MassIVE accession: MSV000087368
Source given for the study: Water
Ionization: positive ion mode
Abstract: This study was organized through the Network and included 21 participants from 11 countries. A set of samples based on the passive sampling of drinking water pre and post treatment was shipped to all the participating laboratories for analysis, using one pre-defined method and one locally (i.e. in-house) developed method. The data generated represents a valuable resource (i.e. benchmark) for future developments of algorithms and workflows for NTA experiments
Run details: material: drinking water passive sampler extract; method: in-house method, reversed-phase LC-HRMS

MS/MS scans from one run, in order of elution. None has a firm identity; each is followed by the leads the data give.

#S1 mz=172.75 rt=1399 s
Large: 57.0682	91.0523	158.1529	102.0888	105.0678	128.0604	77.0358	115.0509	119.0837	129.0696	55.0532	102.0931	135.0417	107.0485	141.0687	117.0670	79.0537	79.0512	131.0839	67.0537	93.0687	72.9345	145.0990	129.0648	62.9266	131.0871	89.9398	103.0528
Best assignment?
Not annotated.

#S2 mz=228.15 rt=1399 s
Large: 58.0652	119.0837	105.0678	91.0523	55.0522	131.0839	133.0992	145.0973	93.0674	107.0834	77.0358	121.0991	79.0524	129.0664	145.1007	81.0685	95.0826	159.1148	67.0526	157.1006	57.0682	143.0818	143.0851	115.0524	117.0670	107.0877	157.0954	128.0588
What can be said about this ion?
Low-mass fragments fit 58.0652 C3H8N+.

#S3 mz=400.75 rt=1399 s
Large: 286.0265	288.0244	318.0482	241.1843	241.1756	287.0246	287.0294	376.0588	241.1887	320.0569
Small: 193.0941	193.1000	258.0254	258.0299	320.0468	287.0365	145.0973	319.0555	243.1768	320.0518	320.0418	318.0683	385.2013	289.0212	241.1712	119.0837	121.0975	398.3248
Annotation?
Low-mass fragments fit 121.0975 C4H13N2O2+.
